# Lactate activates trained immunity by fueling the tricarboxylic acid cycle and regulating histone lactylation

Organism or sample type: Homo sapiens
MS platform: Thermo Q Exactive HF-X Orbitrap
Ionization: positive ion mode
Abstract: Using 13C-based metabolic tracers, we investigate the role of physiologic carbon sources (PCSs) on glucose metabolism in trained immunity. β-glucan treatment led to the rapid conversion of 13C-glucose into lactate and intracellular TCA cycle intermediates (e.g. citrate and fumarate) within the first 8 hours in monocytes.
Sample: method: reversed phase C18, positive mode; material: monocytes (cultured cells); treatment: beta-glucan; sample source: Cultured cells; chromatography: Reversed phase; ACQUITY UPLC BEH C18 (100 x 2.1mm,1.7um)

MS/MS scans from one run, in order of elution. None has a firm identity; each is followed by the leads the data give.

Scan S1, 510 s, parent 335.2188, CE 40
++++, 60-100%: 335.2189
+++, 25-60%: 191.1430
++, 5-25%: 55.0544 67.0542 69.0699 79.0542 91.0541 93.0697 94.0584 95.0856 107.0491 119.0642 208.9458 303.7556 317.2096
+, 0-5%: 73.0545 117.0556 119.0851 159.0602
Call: Ion formula probably C18H32NaO4+. A better scan would help confirm this.
Peaks: 335.2189 precursor | 317.2096 C18H30NaO3+ loss of H2O | 191.1430 C13H19O+ loss of C5H13NaO3 | 119.0851 C9H11+ | 107.0491 C7H7O+ | 95.0856 C7H11+ | 93.0697 C7H9+ | 91.0541 C7H7+ | 79.0542 C6H7+ | 69.0699 C5H9+ | 67.0542 C5H7+ | 55.0544 C4H7+

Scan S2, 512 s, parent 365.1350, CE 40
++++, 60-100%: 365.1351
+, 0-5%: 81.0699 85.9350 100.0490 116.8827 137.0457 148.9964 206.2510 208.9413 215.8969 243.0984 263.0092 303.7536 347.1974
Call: Ion formula probably C20H22NaO5+. Another ion of the same compound would help confirm this.

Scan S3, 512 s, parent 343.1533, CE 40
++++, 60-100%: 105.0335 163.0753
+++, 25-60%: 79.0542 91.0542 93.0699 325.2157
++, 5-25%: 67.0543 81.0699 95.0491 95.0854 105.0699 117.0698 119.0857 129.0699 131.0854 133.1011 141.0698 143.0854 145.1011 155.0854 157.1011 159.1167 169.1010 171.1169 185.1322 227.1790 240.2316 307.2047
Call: Ion formula probably C20H23O5+.
Peaks: 227.1790 C17H23+ loss of C3O5 | 185.1322 C14H17+ loss of C6H6O5 | 171.1169 C13H15+ loss of C7H8O5 | 169.1010 C13H13+ loss of C7H10O5 | 163.0753 C10H11O2+ loss of C10H12O3 | 159.1167 C12H15+ loss of C8H8O5 | 157.1011 C12H13+ loss of C8H10O5 | 155.0854 C12H11+ loss of C8H12O5 | 145.1011 C11H13+ loss of C9H10O5 | 143.0854 C11H11+ | 141.0698 C11H9+ | 133.1011 C10H13+ | 131.0854 C10H11+ | 129.0699 C10H9+ | 119.0857 C9H11+ | 117.0698 C9H9+ | 105.0699 C8H9+ | 105.0335 C7H5O+ | 95.0854 C7H11+ | 95.0491 C6H7O+ | 93.0699 C7H9+ | 91.0542 C7H7+ | 81.0699 C6H9+ | 79.0542 C6H7+ | 67.0543 C5H7+

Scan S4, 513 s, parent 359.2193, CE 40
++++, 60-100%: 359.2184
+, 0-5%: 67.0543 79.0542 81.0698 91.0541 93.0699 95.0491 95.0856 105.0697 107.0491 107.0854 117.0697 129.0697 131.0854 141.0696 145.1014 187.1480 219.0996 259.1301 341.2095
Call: Ion formula probably C20H32NaO4+.
Peaks: 359.2184 precursor | 341.2095 C20H30NaO3+ loss of H2O | 259.1301 C14H20NaO3+ loss of C6H12O | 219.0996 C11H16NaO3+ loss of C9H16O | 187.1480 C14H19+ loss of C6H13NaO4 | 145.1014 C11H13+ | 141.0696 C11H9+ | 131.0854 C10H11+ | 129.0697 C10H9+ | 117.0697 C9H9+ | 107.0854 C8H11+ | 107.0491 C7H7O+ | 105.0697 C8H9+ | 95.0856 C7H11+ | 95.0491 C6H7O+ | 93.0699 C7H9+ | 91.0541 C7H7+ | 81.0698 C6H9+ | 79.0542 C6H7+ | 67.0543 C5H7+

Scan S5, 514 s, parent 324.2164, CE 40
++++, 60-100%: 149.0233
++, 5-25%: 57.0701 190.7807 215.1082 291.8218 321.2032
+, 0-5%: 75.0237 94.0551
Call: Ion formula probably C18H30NO4+.
Peaks: 149.0233 C8H5O3+ loss of C10H25NO | 57.0701 C4H9+
Structure candidates for C18H26O4 [M+NH4]+, most likely first: 5% Monoisodecyl phthalate, CC(C)CCCCCCCOC(=O)c1ccccc1C(=O)O | 3% 4-decoxycarbonylbenzoic acid, CCCCCCCCCCOC(=O)c1ccc(C(=O)O)cc1 (in silico) | 3% Decyl hydrogen phthalate, CCCCCCCCCCOC(=O)c1ccccc1C(=O)O | 3% Ethyl decyl phthalate, CCCCCCCCOC(=O)c1ccccc1C(=O)OCC | 86% none of these

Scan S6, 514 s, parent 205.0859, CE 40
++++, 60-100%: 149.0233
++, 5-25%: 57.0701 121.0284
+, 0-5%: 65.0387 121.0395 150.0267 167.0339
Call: [M+H-H2O]+ of C12H14O4, probably Monobutyl phthalate, CCCCOC(=O)c1ccccc1C(=O)O. Class: Benzene and substituted derivatives.
Peaks: 149.0233 C8H5O3+ (*C(=O)c1ccccc1C(=O)O) | 121.0284 C7H5O2+ (*c1ccccc1C(=O)O) | 57.0701 C4H9+ (*CCCC)
Structure candidates for C12H14O4 [M+H-H2O]+, most likely first: 82% Monobutyl phthalate, CCCCOC(=O)c1ccccc1C(=O)O | 18% none of these

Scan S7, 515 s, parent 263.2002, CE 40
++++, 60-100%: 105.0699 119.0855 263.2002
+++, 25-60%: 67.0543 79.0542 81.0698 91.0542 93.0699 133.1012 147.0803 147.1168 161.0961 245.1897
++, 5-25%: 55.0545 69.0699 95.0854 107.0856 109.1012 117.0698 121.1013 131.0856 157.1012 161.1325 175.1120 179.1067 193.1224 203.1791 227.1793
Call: Tentatively the lipid FA 17:3;O (C17H28O3, [M+H-H2O]+).
Peaks: 263.2002 precursor | 245.1897 C17H25O+ loss of H2O | 227.1793 C17H23+ loss of 2 H2O | 203.1791 C15H23+ loss of C2H4O2 | 193.1224 C12H17O2+ loss of C5H10 | 179.1067 C11H15O2+ loss of C6H12 | 175.1120 C12H15O+ loss of C5H12O | 161.1325 C12H17+ loss of C5H10O2 | 161.0961 C11H13O+ loss of C6H14O | 147.1168 C11H15+ loss of C6H12O2 | 147.0803 C10H11O+ loss of C7H16O | 133.1012 C10H13+ loss of C7H14O2 | 131.0856 C10H11+ loss of C7H16O2 | 121.1013 C9H13+ loss of C8H14O2 | 119.0855 C9H11+ loss of C8H16O2 | 117.0698 C9H9+ loss of C8H18O2 | 109.1012 C8H13+ loss of C9H14O2 | 107.0856 C8H11+ loss of C9H16O2 | 105.0699 C8H9+ loss of C9H18O2 | 95.0854 C7H11+ loss of C10H16O2 | 93.0699 C7H9+ loss of C10H18O2 | 91.0542 C7H7+ loss of C10H20O2 | 81.0698 C6H9+ loss of C11H18O2 | 79.0542 C6H7+ loss of C11H20O2 | 69.0699 C5H9+ loss of C12H18O2 | 67.0543 C5H7+ loss of C12H20O2 | 55.0545 C4H7+

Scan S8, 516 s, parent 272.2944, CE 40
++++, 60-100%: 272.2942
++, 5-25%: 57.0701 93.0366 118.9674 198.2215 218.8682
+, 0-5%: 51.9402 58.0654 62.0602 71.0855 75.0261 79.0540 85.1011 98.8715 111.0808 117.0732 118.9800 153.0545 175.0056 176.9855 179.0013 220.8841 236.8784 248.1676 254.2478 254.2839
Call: Ion formula probably C17H38NO+.

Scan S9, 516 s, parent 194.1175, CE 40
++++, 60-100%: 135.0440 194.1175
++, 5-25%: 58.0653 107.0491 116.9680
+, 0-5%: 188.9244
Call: [M]+ of C11H16NO2; best candidate, uncertain: (4-carboxyphenyl)methyl-trimethylazanium, C[N+](C)(C)Cc1ccc(C(=O)O)cc1.
Peaks: 194.1175 precursor | 135.0440 C8H7O2+ loss of C3H9N | 107.0491 C7H7O+ loss of C4H9NO | 58.0653 C3H8N+ loss of C8H8O2
Structure candidates for C11H16NO2 [M]+, most likely first: 56% (4-carboxyphenyl)methyl-trimethylazanium, C[N+](C)(C)Cc1ccc(C(=O)O)cc1 | 6% (3-carboxyphenyl)methyl-trimethylazanium, C[N+](C)(C)Cc1cccc(C(=O)O)c1 | 38% none of these

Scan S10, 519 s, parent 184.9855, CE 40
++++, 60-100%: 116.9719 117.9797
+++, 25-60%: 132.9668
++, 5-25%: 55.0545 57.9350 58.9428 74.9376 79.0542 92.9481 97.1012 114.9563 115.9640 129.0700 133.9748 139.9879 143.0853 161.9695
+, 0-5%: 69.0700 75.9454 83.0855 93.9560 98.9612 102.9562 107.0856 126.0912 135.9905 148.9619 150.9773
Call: Likely inorganic or metal-containing ion.

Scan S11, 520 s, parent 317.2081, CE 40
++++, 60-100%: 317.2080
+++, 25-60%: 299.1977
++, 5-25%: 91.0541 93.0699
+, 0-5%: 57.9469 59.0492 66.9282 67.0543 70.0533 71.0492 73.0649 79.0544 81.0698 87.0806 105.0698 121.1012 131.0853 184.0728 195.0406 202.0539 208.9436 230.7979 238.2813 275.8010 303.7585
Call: Precursor loses H2O to 299.1977. Candidate ion formulas, none certain: C18H30NaO3+ (70% of fragment height); C15H29N2O5+ (74% of fragment height). Top candidate: [M+Na]+ of C18H30O3. If C18H30NaO3+: peaks explained: 299.1977 C18H28NaO2+, 131.0853 C10H11+, 121.1012 C9H13+, 105.0698 C8H9+, 93.0699 C7H9+, 91.0541 C7H7+, 87.0806 C5H11O+, 81.0698 C6H9+, 79.0544 C6H7+, 73.0649 C4H9O+, 71.0492 C4H7O+, 67.0543 C5H7+, 59.0492 C3H7O+.

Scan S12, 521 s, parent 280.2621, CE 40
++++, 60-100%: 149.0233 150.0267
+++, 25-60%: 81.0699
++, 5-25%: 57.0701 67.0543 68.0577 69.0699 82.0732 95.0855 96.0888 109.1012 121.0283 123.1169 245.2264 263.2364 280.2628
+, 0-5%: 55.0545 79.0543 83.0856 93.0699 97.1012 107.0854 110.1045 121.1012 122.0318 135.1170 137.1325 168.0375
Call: Ion formula probably C18H34NO+. Much of the strong signal is not assigned to this ion. The spectrum may be mixed.

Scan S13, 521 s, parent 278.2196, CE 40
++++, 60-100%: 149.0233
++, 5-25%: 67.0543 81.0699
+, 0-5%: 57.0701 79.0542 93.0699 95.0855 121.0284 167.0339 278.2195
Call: Ion formula C18H29O2+; adduct and structure open. The selected precursor is its M+1 isotope peak.

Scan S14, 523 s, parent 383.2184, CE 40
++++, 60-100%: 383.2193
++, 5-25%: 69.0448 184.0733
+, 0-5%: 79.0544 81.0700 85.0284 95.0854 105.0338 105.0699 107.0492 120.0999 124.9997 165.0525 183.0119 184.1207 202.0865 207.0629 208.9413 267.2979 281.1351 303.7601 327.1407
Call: Fragments with one fitting formula: 107.0492 C7H7O+, 105.0699 C8H9+, 95.0854 C7H11+, 85.0284 C4H5O2+, 81.0700 C6H9+, 79.0544 C6H7+, 69.0448 C3H5N2+.

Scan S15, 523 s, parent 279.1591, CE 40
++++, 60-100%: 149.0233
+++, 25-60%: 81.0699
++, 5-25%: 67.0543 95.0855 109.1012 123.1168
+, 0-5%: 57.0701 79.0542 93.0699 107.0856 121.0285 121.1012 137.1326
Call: Ion C16H23O4+, likely [M+H]+ of C16H22O4; structure open.
Peaks: 149.0233 C8H5O3+ loss of C8H18O | 123.1168 C9H15+ loss of C7H8O4 | 121.0285 C7H5O2+ loss of C9H18O2 | 109.1012 C8H13+ loss of C8H10O4 | 95.0855 C7H11+ loss of C9H12O4 | 93.0699 C7H9+ loss of C9H14O4 | 81.0699 C6H9+ loss of C10H14O4 | 67.0543 C5H7+ | 57.0701 C4H9+
Structure candidates for C16H22O4 [M+H]+, most likely first: 30% Dibutyl phthalate, CCCCOC(=O)c1ccccc1C(=O)OCCCC | 8% Diisobutyl phthalate, CC(C)COC(=O)c1ccccc1C(=O)OCC(C)C | 62% none of these

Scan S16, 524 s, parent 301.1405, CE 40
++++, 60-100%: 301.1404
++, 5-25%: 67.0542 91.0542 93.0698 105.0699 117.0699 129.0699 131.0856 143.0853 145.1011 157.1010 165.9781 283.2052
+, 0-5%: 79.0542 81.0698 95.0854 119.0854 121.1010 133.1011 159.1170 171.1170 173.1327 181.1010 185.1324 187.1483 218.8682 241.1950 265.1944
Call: Ion C16H22NaO4+, likely [M+Na]+ of C16H22O4; structure open.
Peaks: 301.1404 precursor | 187.1483 C14H19+ loss of C2H3NaO4 | 185.1324 C14H17+ loss of C2H5NaO4 | 181.1010 C14H13+ loss of C2H9NaO4 | 173.1327 C13H17+ loss of C3H5NaO4 | 171.1170 C13H15+ loss of C3H7NaO4 | 159.1170 C12H15+ loss of C4H7NaO4 | 157.1010 C12H13+ loss of C4H9NaO4 | 145.1011 C11H13+ loss of C5H9NaO4 | 143.0853 C11H11+ loss of C5H11NaO4 | 133.1011 C10H13+ loss of C6H9NaO4 | 131.0856 C10H11+ loss of C6H11NaO4 | 129.0699 C10H9+ loss of C6H13NaO4 | 121.1010 C9H13+ loss of C7H9NaO4 | 119.0854 C9H11+ loss of C7H11NaO4 | 117.0699 C9H9+ loss of C7H13NaO4 | 105.0699 C8H9+ loss of C8H13NaO4 | 95.0854 C7H11+ | 93.0698 C7H9+ | 91.0542 C7H7+ | 81.0698 C6H9+ | 79.0542 C6H7+ | 67.0542 C5H7+

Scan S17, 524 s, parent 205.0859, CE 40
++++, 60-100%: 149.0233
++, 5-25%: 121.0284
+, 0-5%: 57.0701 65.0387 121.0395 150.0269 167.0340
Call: [M+H-H2O]+ of C12H14O4, probably Monobutyl phthalate, CCCCOC(=O)c1ccccc1C(=O)O. Class: Benzene and substituted derivatives.
Peaks: 149.0233 C8H5O3+ (*C(=O)c1ccccc1C(=O)O) | 121.0284 C7H5O2+ (*c1ccccc1C(=O)O) | 65.0387 C5H5+ loss of C7H8O3 | 57.0701 C4H9+ (*CCCC)
Structure candidates for C12H14O4 [M+H-H2O]+, most likely first: 70% Monobutyl phthalate, CCCCOC(=O)c1ccccc1C(=O)O | 30% none of these

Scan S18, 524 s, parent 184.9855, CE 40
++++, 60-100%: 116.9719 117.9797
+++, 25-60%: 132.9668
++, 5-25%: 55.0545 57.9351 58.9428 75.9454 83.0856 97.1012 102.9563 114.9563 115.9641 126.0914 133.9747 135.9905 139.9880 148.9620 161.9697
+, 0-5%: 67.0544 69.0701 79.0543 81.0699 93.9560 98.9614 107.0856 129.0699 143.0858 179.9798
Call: Likely inorganic or metal-containing ion.

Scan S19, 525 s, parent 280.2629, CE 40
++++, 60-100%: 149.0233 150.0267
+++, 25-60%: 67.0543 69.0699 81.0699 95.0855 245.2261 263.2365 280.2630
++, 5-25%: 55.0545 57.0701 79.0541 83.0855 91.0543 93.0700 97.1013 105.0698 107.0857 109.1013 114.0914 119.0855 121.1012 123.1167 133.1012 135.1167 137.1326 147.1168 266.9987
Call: Ion formula C18H34NO+; adduct and structure open. The spectrum may be mixed.
Peaks: 280.2630 precursor | 263.2365 C18H31O+ loss of NH3 | 245.2261 C18H29+ loss of H2O + NH3 | 147.1168 C11H15+ loss of C7H19NO | 137.1326 C10H17+ loss of C8H17NO | 135.1167 C10H15+ loss of C8H19NO | 133.1012 C10H13+ loss of C8H21NO | 123.1167 C9H15+ loss of C9H19NO | 121.1012 C9H13+ loss of C9H21NO | 119.0855 C9H11+ loss of C9H23NO | 114.0914 C6H12NO+ loss of C12H22 | 109.1013 C8H13+ loss of C10H21NO | 107.0857 C8H11+ loss of C10H23NO | 105.0698 C8H9+ loss of C10H25NO | 97.1013 C7H13+ loss of C11H21NO | 95.0855 C7H11+ loss of C11H23NO | 93.0700 C7H9+ loss of C11H25NO | 91.0543 C7H7+ loss of C11H27NO | 83.0855 C6H11+ loss of C12H23NO | 81.0699 C6H9+ loss of C12H25NO | 79.0541 C6H7+ | 69.0699 C5H9+ | 67.0543 C5H7+ | 57.0701 C4H9+ | 55.0545 C4H7+
